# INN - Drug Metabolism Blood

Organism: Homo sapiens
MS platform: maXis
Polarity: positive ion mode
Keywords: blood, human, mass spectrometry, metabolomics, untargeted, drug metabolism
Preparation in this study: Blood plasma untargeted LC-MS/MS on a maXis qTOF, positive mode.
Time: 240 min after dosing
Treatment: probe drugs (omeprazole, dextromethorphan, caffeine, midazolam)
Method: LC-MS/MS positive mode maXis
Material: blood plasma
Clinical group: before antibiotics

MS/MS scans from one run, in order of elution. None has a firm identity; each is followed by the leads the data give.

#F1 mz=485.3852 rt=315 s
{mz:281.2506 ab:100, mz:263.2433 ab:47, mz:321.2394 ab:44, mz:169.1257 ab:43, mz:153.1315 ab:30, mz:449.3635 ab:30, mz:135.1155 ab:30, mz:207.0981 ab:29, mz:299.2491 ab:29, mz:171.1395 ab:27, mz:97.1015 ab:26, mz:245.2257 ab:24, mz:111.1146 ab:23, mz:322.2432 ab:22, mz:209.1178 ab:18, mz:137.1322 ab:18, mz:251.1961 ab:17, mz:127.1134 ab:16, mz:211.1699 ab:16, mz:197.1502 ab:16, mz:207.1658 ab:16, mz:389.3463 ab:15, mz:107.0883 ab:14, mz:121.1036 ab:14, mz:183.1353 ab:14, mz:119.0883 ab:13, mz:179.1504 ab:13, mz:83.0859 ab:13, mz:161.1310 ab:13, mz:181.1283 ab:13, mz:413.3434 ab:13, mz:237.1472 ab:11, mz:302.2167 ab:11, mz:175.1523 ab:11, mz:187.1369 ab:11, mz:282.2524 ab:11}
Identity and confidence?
Ion formula probably C28H53O6+. Another ion of the same compound would help confirm this. Some main peaks are unassigned, so the spectrum may be mixed.

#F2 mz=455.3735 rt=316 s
{mz:377.3423 ab:100 "C25H45O2+", mz:395.3553 ab:98 "C25H47O3+", mz:401.3432 ab:90 "C27H45O2+", mz:419.3527 ab:46 "C27H47O3+", mz:418.3724 ab:44, mz:402.3507 ab:38, mz:263.2387 ab:31 "C18H31O+", mz:396.3524 ab:30, mz:119.0858 ab:28 "C9H11+", mz:245.2267 ab:26 "C18H29+", mz:417.3672 ab:26, mz:281.2530 ab:21, mz:435.3856 ab:21, mz:197.1556 ab:21 "C12H21O2+", mz:391.3560 ab:20 "C26H47O2+", mz:343.3004 ab:18 "C24H39O+", mz:420.3439 ab:18, mz:163.1472 ab:18 "C12H19+", mz:392.3650 ab:18, mz:97.1005 ab:17 "C7H13+", mz:367.3597 ab:17 "C24H47O2+", mz:378.3394 ab:17, mz:349.3492 ab:16 "C24H45O+", mz:291.2701 ab:15 "C20H35O+", mz:375.3305 ab:15, mz:320.2769 ab:14, mz:437.3586 ab:13 "C27H49O4+", mz:147.1189 ab:13, mz:436.3812 ab:13, mz:398.3662 ab:12, mz:193.1567 ab:12 "C13H21O+", mz:163.1148 ab:11, mz:219.0735 ab:11, mz:261.2605 ab:11 "C19H33+", mz:185.1544 ab:11 "C11H21O2+", mz:224.0547 ab:11}
Which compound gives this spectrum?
C27H51O5+; most likely C27H50O5 as [M+H]+. No structure assigned. (p = 0.82)

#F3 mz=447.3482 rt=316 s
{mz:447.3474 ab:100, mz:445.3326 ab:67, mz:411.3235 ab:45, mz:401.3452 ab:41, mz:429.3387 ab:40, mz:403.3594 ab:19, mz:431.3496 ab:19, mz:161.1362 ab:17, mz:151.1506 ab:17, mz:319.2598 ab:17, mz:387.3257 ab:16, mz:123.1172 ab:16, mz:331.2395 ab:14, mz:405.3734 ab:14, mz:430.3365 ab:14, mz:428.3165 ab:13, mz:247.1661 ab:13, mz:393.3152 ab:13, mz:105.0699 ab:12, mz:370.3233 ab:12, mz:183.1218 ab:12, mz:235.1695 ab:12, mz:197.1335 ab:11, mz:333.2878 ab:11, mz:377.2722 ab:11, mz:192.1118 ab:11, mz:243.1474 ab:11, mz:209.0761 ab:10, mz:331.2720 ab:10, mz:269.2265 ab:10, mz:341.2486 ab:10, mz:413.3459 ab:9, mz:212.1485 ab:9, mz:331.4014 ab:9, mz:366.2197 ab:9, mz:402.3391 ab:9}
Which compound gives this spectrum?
Composition C28H47O4+; not identified further.

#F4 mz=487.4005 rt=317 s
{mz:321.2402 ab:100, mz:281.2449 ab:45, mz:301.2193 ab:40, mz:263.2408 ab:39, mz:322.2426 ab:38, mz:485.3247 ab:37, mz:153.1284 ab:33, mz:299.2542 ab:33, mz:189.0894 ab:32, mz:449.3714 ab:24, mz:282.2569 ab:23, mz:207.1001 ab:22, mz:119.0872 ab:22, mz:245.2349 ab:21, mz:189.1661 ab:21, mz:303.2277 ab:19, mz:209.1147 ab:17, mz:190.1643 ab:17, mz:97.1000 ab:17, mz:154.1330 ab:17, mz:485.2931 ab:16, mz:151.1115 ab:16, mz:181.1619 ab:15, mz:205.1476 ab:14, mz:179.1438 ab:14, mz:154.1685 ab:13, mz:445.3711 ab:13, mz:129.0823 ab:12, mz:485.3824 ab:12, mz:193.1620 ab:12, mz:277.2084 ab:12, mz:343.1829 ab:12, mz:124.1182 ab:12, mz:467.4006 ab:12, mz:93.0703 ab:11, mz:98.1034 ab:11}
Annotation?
Composition C28H55O6+; not identified further. A better scan would help confirm this. Some main peaks are unassigned, so the spectrum may be mixed.

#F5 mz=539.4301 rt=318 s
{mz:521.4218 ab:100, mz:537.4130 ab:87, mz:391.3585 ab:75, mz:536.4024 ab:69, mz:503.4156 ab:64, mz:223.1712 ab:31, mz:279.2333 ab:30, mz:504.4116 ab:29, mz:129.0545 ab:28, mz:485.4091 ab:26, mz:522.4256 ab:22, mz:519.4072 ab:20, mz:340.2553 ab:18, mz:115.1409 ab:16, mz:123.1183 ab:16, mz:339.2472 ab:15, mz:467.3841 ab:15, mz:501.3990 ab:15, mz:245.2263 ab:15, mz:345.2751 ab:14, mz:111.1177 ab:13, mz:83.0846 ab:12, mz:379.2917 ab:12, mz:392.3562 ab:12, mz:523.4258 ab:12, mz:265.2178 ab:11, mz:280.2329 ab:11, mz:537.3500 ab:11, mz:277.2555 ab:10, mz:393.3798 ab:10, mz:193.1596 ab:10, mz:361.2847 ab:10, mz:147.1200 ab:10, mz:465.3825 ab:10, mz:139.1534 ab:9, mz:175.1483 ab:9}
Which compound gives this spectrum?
Ion formula probably C32H59O6+.

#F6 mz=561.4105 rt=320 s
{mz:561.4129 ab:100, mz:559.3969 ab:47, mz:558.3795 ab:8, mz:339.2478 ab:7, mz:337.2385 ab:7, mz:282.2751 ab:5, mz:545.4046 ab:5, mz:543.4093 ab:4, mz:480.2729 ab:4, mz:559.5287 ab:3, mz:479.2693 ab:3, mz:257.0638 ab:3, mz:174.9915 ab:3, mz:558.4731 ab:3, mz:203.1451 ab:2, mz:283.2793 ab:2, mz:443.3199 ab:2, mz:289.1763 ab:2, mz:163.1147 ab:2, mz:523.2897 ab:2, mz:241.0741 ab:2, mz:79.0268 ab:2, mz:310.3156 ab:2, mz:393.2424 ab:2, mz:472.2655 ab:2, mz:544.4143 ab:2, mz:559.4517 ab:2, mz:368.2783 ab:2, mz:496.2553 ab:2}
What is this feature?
Ion formula probably C32H58NaO6+. A better scan would help confirm this.

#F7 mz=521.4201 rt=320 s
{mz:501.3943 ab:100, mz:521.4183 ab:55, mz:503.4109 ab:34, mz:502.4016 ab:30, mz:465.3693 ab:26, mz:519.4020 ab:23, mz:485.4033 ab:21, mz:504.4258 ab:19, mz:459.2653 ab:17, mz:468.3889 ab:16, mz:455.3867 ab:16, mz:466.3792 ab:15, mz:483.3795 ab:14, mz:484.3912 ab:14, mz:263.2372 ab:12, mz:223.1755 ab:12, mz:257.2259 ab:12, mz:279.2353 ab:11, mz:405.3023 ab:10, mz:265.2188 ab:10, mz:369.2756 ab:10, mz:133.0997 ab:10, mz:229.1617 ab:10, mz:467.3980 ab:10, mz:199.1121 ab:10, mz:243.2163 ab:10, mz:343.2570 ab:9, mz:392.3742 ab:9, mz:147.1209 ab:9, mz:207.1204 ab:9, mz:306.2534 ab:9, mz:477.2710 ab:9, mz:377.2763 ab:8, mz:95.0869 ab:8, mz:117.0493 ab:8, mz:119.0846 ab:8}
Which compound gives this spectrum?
Ion formula probably C32H57O5+. A better scan would help confirm this.

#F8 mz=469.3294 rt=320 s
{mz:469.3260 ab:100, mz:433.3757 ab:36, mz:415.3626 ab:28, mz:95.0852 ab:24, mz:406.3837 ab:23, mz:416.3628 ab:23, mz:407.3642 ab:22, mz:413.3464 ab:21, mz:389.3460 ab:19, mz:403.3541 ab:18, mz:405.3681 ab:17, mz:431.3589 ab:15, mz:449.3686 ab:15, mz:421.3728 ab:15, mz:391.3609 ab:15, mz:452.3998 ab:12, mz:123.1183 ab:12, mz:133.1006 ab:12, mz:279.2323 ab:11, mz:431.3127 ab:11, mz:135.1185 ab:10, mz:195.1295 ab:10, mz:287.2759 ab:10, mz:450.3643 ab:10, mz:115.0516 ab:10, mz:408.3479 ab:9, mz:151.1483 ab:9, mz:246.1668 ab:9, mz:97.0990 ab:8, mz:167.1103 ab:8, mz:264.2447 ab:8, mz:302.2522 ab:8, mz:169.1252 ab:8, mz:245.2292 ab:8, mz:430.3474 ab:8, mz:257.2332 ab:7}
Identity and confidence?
Ion formula probably C28H46NaO4+. Another ion of the same compound would help confirm this. Some main peaks are unassigned, so the spectrum may be mixed.

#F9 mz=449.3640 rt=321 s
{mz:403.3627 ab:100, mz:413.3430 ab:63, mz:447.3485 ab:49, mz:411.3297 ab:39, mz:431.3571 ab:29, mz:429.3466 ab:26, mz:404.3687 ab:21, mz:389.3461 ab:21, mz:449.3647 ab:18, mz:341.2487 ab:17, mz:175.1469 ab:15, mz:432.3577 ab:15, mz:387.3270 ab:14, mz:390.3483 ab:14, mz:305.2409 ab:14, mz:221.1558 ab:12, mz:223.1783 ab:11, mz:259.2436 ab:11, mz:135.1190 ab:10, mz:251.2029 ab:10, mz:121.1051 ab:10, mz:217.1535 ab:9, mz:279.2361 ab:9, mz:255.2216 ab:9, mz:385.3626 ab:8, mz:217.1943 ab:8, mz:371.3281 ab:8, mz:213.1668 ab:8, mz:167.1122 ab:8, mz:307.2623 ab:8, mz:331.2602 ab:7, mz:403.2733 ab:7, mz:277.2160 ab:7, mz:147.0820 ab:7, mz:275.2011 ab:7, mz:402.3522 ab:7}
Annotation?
Ion formula probably C28H49O4+.

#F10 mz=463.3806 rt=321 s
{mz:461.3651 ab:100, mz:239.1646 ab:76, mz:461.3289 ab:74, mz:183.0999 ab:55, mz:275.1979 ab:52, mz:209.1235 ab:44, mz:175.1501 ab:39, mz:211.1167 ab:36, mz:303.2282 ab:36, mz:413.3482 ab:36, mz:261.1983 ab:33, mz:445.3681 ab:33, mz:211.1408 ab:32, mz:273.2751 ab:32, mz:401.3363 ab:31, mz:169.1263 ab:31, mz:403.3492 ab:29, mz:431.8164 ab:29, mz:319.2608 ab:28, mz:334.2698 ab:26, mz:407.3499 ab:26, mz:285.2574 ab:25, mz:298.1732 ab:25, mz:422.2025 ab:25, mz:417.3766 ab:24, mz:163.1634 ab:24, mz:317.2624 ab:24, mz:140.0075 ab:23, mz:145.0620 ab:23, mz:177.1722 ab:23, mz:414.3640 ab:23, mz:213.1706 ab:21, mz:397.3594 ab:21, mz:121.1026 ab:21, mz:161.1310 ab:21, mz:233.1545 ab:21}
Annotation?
Ion formula probably C29H51O4+. A better scan would help confirm this.

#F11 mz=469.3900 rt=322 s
{mz:415.3609 ab:100 "C28H47O2+", mz:433.3693 ab:85 "C28H49O3+", mz:416.3626 ab:39, mz:403.3582 ab:35 "C27H47O2+", mz:349.3505 ab:24 "C24H45O+", mz:291.2324 ab:22, mz:397.3478 ab:17 "C28H45O+", mz:279.2316 ab:16 "C18H31O2+", mz:431.3511 ab:16, mz:405.3741 ab:15 "C27H49O2+", mz:451.3856 ab:14, mz:97.1022 ab:13 "C7H13+", mz:309.2484 ab:12, mz:175.1523 ab:12, mz:404.3701 ab:11, mz:434.3758 ab:11, mz:135.1161 ab:11 "C10H15+", mz:133.1015 ab:11 "C10H13+", mz:83.0851 ab:10 "C6H11+", mz:305.2496 ab:10, mz:137.1332 ab:10 "C10H17+", mz:421.3751 ab:10, mz:149.1345 ab:9, mz:95.0862 ab:9 "C7H11+", mz:449.3651 ab:9, mz:123.1163 ab:8 "C9H15+", mz:389.3416 ab:8 "C26H45O2+", mz:321.2762 ab:8 "C21H37O2+", mz:151.1497 ab:8 "C11H19+", mz:151.1142 ab:8, mz:163.1488 ab:8 "C12H19+", mz:299.2718 ab:7, mz:368.3583 ab:7, mz:263.2403 ab:7, mz:169.1259 ab:7, mz:171.1413 ab:7}
What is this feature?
Ion formula probably C28H53O5+. (p = 0.73)

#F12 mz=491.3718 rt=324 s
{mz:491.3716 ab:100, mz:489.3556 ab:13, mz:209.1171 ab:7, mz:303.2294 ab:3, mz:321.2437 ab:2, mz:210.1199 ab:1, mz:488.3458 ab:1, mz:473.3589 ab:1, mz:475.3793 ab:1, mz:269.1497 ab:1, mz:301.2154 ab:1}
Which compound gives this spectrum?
C28H52NaO5+; most likely C28H52O5 as [M+Na]+. No structure assigned.

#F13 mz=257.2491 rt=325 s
{mz:257.2502 ab:100 "precursor", mz:103.0762 ab:39 "C5H11O2+", mz:85.1011 ab:29 "C6H13+", mz:89.0578 ab:23, mz:163.1478 ab:20, mz:81.0682 ab:17 "C6H9+", mz:131.1078 ab:17 "C7H15O2+", mz:97.0647 ab:15 "C6H9O+", mz:127.1107 ab:14 "C8H15O+", mz:139.1164 ab:13, mz:125.0990 ab:12, mz:95.0859 ab:11 "C7H11+", mz:141.1252 ab:8, mz:149.0842 ab:8, mz:107.0840 ab:7 "C8H11+", mz:83.0832 ab:7, mz:140.1177 ab:7, mz:164.1576 ab:7, mz:115.0762 ab:7 "C6H11O2+", mz:167.1464 ab:7, mz:188.1716 ab:7, mz:97.1036 ab:6, mz:179.1453 ab:6, mz:159.1355 ab:6, mz:201.1891 ab:6, mz:187.1672 ab:5 "C11H23O2+", mz:121.1019 ab:5 "C9H13+", mz:135.1212 ab:5, mz:232.8703 ab:5, mz:239.2370 ab:5 "C16H31O+", mz:117.0907 ab:5 "C6H13O2+", mz:157.8122 ab:4, mz:96.0878 ab:3}
Annotation?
C16H33O2+; most likely C16H32O2 as [M+H]+. No structure assigned. Likely class: Fatty Acyls. (p = 0.85).
Chance of each structure for C16H32O2 [M+H]+: Methyl pentadecanoate, CCCCCCCCCCCCCCC(=O)OC 33%; other 67%

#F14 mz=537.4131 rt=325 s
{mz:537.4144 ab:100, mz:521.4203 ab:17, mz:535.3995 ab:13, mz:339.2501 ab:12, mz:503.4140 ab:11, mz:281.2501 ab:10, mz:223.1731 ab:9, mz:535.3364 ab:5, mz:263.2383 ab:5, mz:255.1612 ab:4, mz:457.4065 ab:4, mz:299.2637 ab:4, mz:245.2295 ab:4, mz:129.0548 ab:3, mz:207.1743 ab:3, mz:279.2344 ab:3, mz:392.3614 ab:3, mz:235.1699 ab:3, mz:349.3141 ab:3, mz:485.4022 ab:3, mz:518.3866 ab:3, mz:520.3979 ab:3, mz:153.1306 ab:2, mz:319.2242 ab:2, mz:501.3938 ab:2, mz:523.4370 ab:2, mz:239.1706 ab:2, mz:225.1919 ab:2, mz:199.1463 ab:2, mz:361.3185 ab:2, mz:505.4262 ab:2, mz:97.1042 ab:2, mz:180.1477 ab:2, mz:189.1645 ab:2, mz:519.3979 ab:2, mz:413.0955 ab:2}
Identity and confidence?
Mass differences fit H2O to 519.3979, 2 H2O to 501.3938.

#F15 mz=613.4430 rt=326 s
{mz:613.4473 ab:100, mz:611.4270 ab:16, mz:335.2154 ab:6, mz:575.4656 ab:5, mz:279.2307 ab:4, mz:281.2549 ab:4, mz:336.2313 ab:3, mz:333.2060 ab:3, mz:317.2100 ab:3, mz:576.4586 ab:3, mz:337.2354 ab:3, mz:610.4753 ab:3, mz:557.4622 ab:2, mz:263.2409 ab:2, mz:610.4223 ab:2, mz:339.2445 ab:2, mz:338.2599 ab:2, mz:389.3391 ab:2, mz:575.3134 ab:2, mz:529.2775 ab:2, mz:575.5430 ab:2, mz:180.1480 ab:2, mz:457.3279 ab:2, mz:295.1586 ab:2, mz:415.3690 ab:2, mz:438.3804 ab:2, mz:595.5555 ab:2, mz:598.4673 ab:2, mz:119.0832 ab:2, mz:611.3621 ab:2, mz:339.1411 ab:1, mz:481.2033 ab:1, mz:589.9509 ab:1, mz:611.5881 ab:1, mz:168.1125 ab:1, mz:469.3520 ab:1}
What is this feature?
Ion formula probably C38H61O6+. A better scan would help confirm this.

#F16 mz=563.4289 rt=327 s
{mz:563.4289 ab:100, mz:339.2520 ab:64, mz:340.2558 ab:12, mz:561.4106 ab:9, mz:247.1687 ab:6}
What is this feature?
Ion formula probably C32H60NaO6+. (p = 0.59)
